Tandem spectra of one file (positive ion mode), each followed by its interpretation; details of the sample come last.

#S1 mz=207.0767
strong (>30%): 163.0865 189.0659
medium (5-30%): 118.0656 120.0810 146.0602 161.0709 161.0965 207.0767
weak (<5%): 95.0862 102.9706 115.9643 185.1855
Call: C10H11N2O3+; most likely C10H10N2O3 as [M+H]+. No structure assigned. Estimated probability 0.87. Elutes at 5.2 min.
Fragment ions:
  207.0767 C10H11N2O3+ (precursor)
  189.0659 C10H9N2O2+ (H2O lost)
  163.0865 C9H11N2O+ (CO2 lost)
  161.0709 C9H9N2O+ (CH2O2 lost)
  146.0602 C9H8NO+ (CH3NO2 lost)
  120.0810 C8H10N+ (C2HNO3 lost)
  118.0656 C8H8N+ (C2H3NO3 lost)
  95.0862 C7H11+

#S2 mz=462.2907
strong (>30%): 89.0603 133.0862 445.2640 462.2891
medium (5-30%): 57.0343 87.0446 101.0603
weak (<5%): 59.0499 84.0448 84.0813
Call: No annotation. Elutes at 4.8 min.

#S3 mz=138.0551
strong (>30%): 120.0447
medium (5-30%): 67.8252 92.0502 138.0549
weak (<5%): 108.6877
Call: The ion is C7H8NO2+. Estimated probability 1.00. Elutes at 5.4 min.
Fragment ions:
  138.0549 C7H8NO2+ (precursor)
  120.0447 C7H6NO+ (H2O lost)
  92.0502 C6H6N+ (CH2O2 lost)

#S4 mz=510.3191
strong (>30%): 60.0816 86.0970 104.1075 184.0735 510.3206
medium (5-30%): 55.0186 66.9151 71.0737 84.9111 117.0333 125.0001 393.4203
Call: A weak lead: LPC 16:1;O, C24H48NO8P, [M+H]+. Estimated probability 0.92. Elutes at 8.5 min.
Fragment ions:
  510.3206 C24H49NO8P+ (precursor)
  184.0735 C5H15NO4P+
  125.0001 C2H6O4P+
  117.0333 C8H5O+
  104.1075 C5H14NO+
  86.0970 C5H12N+
  60.0816 C3H10N+
  55.0186 C3H3O+

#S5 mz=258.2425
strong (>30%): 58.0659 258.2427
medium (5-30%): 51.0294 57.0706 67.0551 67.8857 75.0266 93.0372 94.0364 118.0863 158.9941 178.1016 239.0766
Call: Tentative composition C15H32NO2+. Elutes at 6.2 min.

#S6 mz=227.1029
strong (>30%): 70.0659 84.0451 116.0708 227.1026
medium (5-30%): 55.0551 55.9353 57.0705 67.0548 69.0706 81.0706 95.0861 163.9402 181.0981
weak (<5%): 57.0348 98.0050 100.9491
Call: [M+H]+ of C10H14N2O4; a weak lead is PyroGlu-Pro, O=C1CCC(C(=O)N2CCCC2C(=O)O)N1 or something close to it. Class: Carboxylic acids and derivatives. Estimated probability 0.56. Elutes at 4.5 min.
Ranked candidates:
  56% PyroGlu-Pro, O=C1CCC(C(=O)N2CCCC2C(=O)O)N1 as [M+H]+
  6% Glu-Pro, NC(CCC(=O)O)C(=O)N1CCCC1C(=O)O as [M+H-H2O]+
  38% other
Fragment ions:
  227.1026 C10H15N2O4+ (precursor)
  181.0981 C9H13N2O2+ (CH2O2 lost)
  116.0708 C5H10NO2+
  95.0861 C7H11+
  84.0451 C4H6NO+
  81.0706 C6H9+
  70.0659 C4H8N+
  69.0706 C5H9+
  67.0548 C5H7+
  57.0705 C4H9+
  55.0551 C4H7+

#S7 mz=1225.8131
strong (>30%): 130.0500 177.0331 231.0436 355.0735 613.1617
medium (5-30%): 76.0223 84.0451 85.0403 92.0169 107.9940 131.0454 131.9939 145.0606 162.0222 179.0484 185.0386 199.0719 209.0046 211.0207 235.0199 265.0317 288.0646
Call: Unassigned. Elutes at 1.4 min.

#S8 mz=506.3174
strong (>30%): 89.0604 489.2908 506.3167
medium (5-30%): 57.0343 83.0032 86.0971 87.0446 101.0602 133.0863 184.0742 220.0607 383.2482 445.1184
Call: Unassigned. Elutes at 4.9 min.

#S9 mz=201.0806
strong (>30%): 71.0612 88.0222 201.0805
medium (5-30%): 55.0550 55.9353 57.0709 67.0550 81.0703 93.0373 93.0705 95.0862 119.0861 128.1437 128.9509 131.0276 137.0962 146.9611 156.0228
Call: Mass differences fit C2H7N to 156.0228. Candidate ion formulas, none certain: C7H13N4OS+, score 0.46. Elutes at 5.5 min.

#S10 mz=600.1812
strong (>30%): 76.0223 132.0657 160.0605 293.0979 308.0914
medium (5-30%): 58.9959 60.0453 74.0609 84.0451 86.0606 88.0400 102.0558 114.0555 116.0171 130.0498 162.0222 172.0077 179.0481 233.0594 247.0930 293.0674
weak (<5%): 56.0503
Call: Unassigned. Elutes at 1.2 min.

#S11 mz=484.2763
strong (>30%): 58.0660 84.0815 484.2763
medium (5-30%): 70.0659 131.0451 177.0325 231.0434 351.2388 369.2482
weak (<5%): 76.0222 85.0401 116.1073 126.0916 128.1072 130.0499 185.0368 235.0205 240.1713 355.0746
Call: No annotation. Elutes at 1.0 min.

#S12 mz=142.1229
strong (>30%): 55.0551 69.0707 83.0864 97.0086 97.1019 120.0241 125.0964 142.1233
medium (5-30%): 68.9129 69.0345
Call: The ion is C8H16NO+. This scan alone may not settle the call. Estimated probability 0.91. Elutes at 5.1 min.
Fragment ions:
  142.1233 C8H16NO+ (precursor)
  125.0964 C8H13O+ (NH3 lost)
  97.1019 C7H13+ (CH3NO lost)
  83.0864 C6H11+ (C2H5NO lost)
  69.0707 C5H9+ (C3H7NO lost)
  69.0345 C4H5O+ (C4H11N lost)
  55.0551 C4H7+ (C4H9NO lost)

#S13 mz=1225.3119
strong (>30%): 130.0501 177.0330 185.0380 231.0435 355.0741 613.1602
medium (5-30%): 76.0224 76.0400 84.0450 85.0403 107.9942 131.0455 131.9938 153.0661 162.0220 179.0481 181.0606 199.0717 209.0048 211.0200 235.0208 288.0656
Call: Unknown. Elutes at 1.4 min.

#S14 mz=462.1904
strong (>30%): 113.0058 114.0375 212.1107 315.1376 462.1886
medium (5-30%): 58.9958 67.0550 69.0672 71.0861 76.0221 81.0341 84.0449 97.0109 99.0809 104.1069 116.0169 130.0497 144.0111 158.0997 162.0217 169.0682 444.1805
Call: Mass differences fit H2O to 444.1805. Candidate ion formulas, none certain: C19H32N3O8S+, score 0.64. If right, neutral C19H31N3O8S, [M+H]+. Under C19H32N3O8S+: peaks explained: 444.1805 C19H30N3O7S+, 315.1376 C14H23N2O4S+, 212.1107 C11H18NOS+, 169.0682 C9H13OS+, 158.0997 C8H16NS+, 144.0111 C5H6NO2S+, 130.0497 C5H8NO3+, 116.0169 C4H6NOS+, 114.0375 C5H8NS+, 113.0058 C5H5OS+, 104.1069 C5H14NO+, 99.0809 C6H11O+, 97.0109 C5H5S+, 84.0449 C4H6NO+, 81.0341 C5H5O+, 76.0221 C2H6NS+, 71.0861 C5H11+, 67.0550 C5H7+, 58.9958 C2H3S+. Elutes at 5.3 min.

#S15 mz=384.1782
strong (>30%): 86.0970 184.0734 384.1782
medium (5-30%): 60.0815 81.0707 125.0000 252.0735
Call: A weak lead: LPC 7:1;O, C15H30NO8P, [M+H]+. Estimated probability 0.83. Elutes at 4.5 min.
Fragment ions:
  384.1782 C15H31NO8P+ (precursor)
  184.0734 C5H15NO4P+
  125.0000 C2H6O4P+
  86.0970 C5H12N+
  81.0707 C6H9+
  60.0815 C3H10N+

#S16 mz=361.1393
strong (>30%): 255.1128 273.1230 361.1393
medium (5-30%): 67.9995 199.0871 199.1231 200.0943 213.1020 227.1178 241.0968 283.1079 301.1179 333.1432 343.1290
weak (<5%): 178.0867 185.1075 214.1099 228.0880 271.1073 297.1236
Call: C18H21N2O6+; most likely C18H20N2O6 as [M+H]+. No structure assigned. Elutes at 5.4 min.

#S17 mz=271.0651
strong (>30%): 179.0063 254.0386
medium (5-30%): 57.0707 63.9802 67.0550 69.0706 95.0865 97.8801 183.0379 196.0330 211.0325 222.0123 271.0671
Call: Mass differences fit NH3 to 254.0386, C2H5NO2 to 196.0330. Candidate ion formulas, none certain: C7H12N4NaO6+, score 0.18. Elutes at 2.4 min.

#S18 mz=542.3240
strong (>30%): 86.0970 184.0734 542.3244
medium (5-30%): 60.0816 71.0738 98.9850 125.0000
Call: The ion is C28H49NO7P+. Class: Glycerophospholipids. Estimated probability 1.00. Elutes at 9.1 min.
Fragment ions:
  542.3244 C28H49NO7P+ (precursor)
  184.0734 C5H15NO4P+
  125.0000 C2H6O4P+
  98.9850 H4O4P+
  86.0970 C5H12N+
  60.0816 C3H10N+

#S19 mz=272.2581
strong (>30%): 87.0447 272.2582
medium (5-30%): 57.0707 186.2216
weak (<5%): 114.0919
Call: [M]+ of C16H34NO2; probably 3-carboxypropyl-decyl-dimethylazanium, CCCCCCCCCC[N+](C)(C)CCCC(=O)O or a near isomer. Class: Fatty Acyls. Estimated probability 0.75. Elutes at 6.2 min.
Ranked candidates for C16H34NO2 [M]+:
  75% 3-carboxypropyl-decyl-dimethylazanium, CCCCCCCCCC[N+](C)(C)CCCC(=O)O
  25% other
Fragment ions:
  272.2582 C16H34NO2+ (precursor)
  186.2216 C12H28N+ (C4H6O2 lost)
  114.0919 C6H12NO+
  87.0447 C4H7O2+
  57.0707 C4H9+

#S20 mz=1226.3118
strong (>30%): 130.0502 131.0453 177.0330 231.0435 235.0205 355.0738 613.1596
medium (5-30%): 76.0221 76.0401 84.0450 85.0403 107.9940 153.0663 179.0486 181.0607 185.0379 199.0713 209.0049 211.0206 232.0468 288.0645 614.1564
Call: Unknown. Elutes at 1.4 min.

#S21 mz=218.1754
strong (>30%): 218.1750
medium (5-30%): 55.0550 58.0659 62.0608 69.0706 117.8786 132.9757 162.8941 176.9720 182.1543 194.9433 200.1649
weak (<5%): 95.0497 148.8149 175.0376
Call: [M+H]+ of C11H23NO3; best candidate, uncertain: 9-(2-hydroxyethylamino)nonanoic acid, O=C(O)CCCCCCCCNCCO. Estimated probability 0.51. Elutes at 4.8 min.
Ranked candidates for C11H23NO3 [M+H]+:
  51% 9-(2-hydroxyethylamino)nonanoic acid, O=C(O)CCCCCCCCNCCO
  49% other
Fragment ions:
  218.1750 C11H24NO3+ (precursor)
  200.1649 C11H22NO2+ (H2O lost)
  182.1543 C11H20NO+ (2 H2O lost)
  95.0497 C6H7O+
  69.0706 C5H9+
  62.0608 C2H8NO+
  58.0659 C3H8N+
  55.0550 C4H7+

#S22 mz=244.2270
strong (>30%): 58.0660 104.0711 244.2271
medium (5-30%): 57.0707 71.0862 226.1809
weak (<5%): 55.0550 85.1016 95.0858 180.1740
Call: C14H30NO2+; most likely C14H29NO2 as [M+H]+. No structure assigned. Class: Carboxylic acids and derivatives. Estimated probability 0.80. Elutes at 6.5 min.
Ranked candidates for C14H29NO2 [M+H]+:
  17% carboxymethyl-decyl-dimethylazanium, CCCCCCCCCC[N+](C)(C)CC(=O)[O-]
  3% CCCCCCCCC(C)NC(CC)C(=O)O (in silico)
  80% other
Fragment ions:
  244.2271 C14H30NO2+ (precursor)
  104.0711 C4H10NO2+
  95.0858 C7H11+
  85.1016 C6H13+
  71.0862 C5H11+
  58.0660 C3H8N+
  57.0707 C4H9+
  55.0550 C4H7+

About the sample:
Species: Mus musculus domesticus
Instrument: Q Exactive
Sample: material: serum
Dataset: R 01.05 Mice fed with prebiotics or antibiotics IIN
